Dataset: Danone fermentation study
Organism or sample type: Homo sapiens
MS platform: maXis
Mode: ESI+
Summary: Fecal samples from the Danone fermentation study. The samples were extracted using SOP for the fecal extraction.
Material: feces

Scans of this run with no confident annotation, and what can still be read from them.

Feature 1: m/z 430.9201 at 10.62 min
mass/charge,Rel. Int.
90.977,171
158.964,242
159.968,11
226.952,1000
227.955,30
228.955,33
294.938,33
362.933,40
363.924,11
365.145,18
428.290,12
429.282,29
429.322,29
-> Likely inorganic or metal-containing ion.

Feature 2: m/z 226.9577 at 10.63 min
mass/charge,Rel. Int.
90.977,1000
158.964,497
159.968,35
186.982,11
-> Likely inorganic or metal-containing ion. This scan alone may not settle the call.

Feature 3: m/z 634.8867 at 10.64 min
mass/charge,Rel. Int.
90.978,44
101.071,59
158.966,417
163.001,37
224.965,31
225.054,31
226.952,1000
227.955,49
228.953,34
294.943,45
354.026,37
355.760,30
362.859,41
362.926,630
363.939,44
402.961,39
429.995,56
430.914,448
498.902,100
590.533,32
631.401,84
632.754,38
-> Likely inorganic or metal-containing ion.

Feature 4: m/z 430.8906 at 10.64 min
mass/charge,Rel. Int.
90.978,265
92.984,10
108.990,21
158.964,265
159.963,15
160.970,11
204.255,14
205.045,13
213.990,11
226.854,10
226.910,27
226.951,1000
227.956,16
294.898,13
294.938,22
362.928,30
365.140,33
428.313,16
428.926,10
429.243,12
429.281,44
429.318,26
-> Likely salt cluster ion: C3H5N2O13Na5K+.

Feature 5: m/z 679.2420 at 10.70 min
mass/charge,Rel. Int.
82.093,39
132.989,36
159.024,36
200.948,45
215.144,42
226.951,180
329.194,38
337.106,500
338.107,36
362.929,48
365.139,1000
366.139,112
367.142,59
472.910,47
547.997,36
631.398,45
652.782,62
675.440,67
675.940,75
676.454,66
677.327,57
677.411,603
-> Tentative composition C35H35N8O5S+. This scan alone may not settle the call.
Ranked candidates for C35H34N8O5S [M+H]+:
  [C-]#[N+]C(=Cc1cc2c(s1)-c1ccc(N(C)CCOC(=O)NCc3ccc(COc4nc(N)nc5nc[nH]c45)cc3)cc1C2(C)C)C(=O)OC, p=0.13
  COC(=O)C(C#N)=Cc1cc2c(s1)-c1ccc(N(C)CCOC(=O)NCc3ccc(COc4nc(N)nc5nc[nH]c45)cc3)cc1C2(C)C, p=0.06
  something else, p=0.81

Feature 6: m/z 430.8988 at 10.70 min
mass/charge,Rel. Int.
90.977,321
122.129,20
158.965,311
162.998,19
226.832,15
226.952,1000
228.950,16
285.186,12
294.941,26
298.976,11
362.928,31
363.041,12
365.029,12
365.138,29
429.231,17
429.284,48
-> Likely inorganic or metal-containing ion.

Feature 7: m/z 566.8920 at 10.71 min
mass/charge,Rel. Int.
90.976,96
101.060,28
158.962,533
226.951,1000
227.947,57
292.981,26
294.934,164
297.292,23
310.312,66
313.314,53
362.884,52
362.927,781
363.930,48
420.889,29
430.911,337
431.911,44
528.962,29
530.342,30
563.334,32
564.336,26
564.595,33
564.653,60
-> Likely inorganic or metal-containing ion.

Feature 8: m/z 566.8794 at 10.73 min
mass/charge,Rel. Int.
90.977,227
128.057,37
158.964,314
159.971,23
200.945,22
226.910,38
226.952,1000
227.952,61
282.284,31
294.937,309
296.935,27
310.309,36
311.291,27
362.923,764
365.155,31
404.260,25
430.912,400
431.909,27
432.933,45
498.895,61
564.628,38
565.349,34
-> Likely inorganic or metal-containing ion.
